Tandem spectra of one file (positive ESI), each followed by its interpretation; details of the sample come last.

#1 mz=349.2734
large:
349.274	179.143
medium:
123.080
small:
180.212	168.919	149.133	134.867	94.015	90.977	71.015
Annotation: Best ion formula, uncertain: C22H37O3+. Confidence 0.72. Elutes at 7.8 min.
Candidates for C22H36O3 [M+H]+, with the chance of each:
- 12,15-Epoxy-13,14-dimethyleicosa-10,12,14-trienoic acid, CCCCCc1oc(C=CCCCCCCCCC(=O)O)c(C)c1C, p=0.23
- other, p=0.77
Peak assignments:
- m/z 123.080 C8H11O+
- m/z 149.133 C11H17+
- m/z 179.143 C12H19O+
- m/z 349.274 C22H37O3+ (precursor)

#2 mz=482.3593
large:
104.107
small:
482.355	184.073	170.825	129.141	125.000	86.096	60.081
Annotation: Probably LPC O-16:0, C24H52NO6P, as [M+H]+. Confidence 0.83. Elutes at 6.5 min.
Peak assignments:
- m/z 86.096 C5H12N+
- m/z 104.107 C5H14NO+
- m/z 184.073 C5H15NO4P+
- m/z 482.355 C24H53NO6P+ (precursor)

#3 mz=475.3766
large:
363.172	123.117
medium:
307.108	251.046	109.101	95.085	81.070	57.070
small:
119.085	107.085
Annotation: Composition C30H51O4+; not identified further. This scan alone may not settle the call. Confidence 0.95. Elutes at 7.8 min.
Peak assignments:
- m/z 57.070 C4H9+
- m/z 81.070 C6H9+
- m/z 95.085 C7H11+
- m/z 107.085 C8H11+
- m/z 109.101 C8H13+
- m/z 119.085 C9H11+
- m/z 123.117 C9H15+

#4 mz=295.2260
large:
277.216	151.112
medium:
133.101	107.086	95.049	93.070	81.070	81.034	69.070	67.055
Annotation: Ion C18H31O3+, likely [M+H]+ of C18H30O3; structure open. Likely class: Fatty Acyls. Confidence 0.99. Elutes at 6.5 min.
Peak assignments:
- m/z 67.055 C5H7+
- m/z 69.070 C5H9+
- m/z 81.034 C5H5O+
- m/z 81.070 C6H9+
- m/z 93.070 C7H9+
- m/z 95.049 C6H7O+
- m/z 107.086 C8H11+
- m/z 133.101 C10H13+
- m/z 151.112 C10H15O+
- m/z 277.216 C18H29O2+

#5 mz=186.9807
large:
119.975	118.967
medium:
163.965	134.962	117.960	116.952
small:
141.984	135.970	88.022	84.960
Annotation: Reads as inorganic or metal-containing ion. Confidence 0.80. Elutes at 7.6 min.

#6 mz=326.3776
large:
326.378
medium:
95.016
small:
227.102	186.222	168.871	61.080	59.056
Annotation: Best ion formula, uncertain: C22H48N+. Elutes at 6.9 min.

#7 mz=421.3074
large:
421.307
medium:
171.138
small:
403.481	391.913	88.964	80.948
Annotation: Composition C27H42NaO2+; not identified further. Another ion of the same compound would help confirm this. Elutes at 7.8 min.

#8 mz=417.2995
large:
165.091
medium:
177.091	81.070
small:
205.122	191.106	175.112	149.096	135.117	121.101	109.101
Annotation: Ion C26H41O4+, likely [M+H]+ of C26H40O4; structure open. Confidence 0.86. Elutes at 6.9 min.
Candidates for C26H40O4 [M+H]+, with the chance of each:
- CC(=CCCCCC(C)C(=O)O)CCCC1(C)CCc2c(C)c(O)c(C)c(C)c2O1, p=0.08
- CC(=CCCC(C)CCCC1(C)CCc2c(C)c(O)c(C)c(C)c2O1)CCC(=O)O (in silico), p=0.05
- other, p=0.87
Peak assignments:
- m/z 81.070 C6H9+
- m/z 109.101 C8H13+
- m/z 121.101 C9H13+
- m/z 135.117 C10H15+
- m/z 149.096 C10H13O+
- m/z 165.091 C10H13O2+
- m/z 175.112 C12H15O+
- m/z 177.091 C11H13O2+
- m/z 191.106 C12H15O2+
- m/z 205.122 C13H17O2+

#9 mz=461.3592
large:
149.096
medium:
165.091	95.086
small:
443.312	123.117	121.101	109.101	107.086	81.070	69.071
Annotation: Ion C29H49O4+, likely [M+H]+ of C29H48O4; structure open. Confidence 0.80. Elutes at 6.0 min.
Candidates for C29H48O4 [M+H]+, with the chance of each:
- 13'-carboxy-alpha-tocopherol, Cc1c(C)c2c(c(C)c1O)CCC(C)(CCCC(C)CCCC(C)CCCC(C)C(=O)O)O2, p=0.44
- CC(=CCCC(C)(O)CCc1c(C)c(O)c(C)c(C)c1O)CCC=C(C)CCCC(C)(C)O, p=0.04
- Cc1c(C)c2c(c(C)c1O)CC1(OO1)C(C)(CCCC(C)CCCC(C)CCCC(C)C)O2, p=0.03
- other, p=0.49
Peak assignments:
- m/z 69.071 C5H9+
- m/z 81.070 C6H9+
- m/z 95.086 C7H11+
- m/z 107.086 C8H11+
- m/z 109.101 C8H13+
- m/z 121.101 C9H13+
- m/z 123.117 C9H15+
- m/z 149.096 C10H13O+
- m/z 165.091 C10H13O2+

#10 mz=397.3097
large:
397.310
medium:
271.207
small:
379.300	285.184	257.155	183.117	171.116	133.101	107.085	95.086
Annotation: Best ion formula, uncertain: C27H41O2+. Confidence 0.87. Elutes at 6.9 min.
Peak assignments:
- m/z 95.086 C7H11+
- m/z 107.085 C8H11+
- m/z 133.101 C10H13+
- m/z 183.117 C14H15+
- m/z 379.300 C27H39O+
- m/z 397.310 C27H41O2+ (precursor)

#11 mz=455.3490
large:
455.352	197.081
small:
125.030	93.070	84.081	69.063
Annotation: Composition C28H48NaO3+; not identified further. Another ion of the same compound would help confirm this. Elutes at 7.6 min.

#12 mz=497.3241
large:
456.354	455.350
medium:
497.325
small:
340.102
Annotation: Composition C24H50O8P+; not identified further. This scan alone may not settle the call. Much of the strong signal is not assigned to this ion. Elutes at 7.5 min.

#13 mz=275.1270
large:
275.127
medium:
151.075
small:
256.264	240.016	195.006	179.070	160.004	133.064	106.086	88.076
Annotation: Best ion formula, uncertain: C16H19O4+. Elutes at 6.8 min.

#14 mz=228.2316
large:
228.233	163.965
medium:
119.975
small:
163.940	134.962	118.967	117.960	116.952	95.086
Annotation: Reads as inorganic or metal-containing ion. Confidence 0.80. Elutes at 7.1 min.

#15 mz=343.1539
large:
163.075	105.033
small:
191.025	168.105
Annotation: Tentatively Di(propylene glycol) dibenzoate, CC(COCC(C)OC(=O)c1ccccc1)OC(=O)c1ccccc1 (C20H22O5, [M+H]+). Confidence 0.58. Elutes at 6.5 min.
Candidates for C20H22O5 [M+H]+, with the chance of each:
- Di(propylene glycol) dibenzoate, CC(COCC(C)OC(=O)c1ccccc1)OC(=O)c1ccccc1, p=0.58
- 3-(3-benzoyloxypropoxy)propyl benzoate, O=C(OCCCOCCCOC(=O)c1ccccc1)c1ccccc1, p=0.17
- 2-(2-benzoyloxypropoxy)propyl benzoate, CC(COC(=O)c1ccccc1)OCC(C)OC(=O)c1ccccc1, p=0.11
- 3-(2-benzoyloxypropoxy)propyl benzoate, CC(COCCCOC(=O)c1ccccc1)OC(=O)c1ccccc1, p=0.07
- other, p=0.07
Peak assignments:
- m/z 105.033 C7H5O+
- m/z 163.075 C10H11O2+

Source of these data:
Sample origin: Rattus norvegicus
Acquired on: maXis
Study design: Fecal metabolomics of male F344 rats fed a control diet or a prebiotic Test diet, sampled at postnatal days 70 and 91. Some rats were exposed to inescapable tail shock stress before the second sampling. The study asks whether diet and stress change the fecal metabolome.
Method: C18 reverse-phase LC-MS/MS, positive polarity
Material: feces
Data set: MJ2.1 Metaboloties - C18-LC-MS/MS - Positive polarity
Keywords: MJ2.1 metabolites
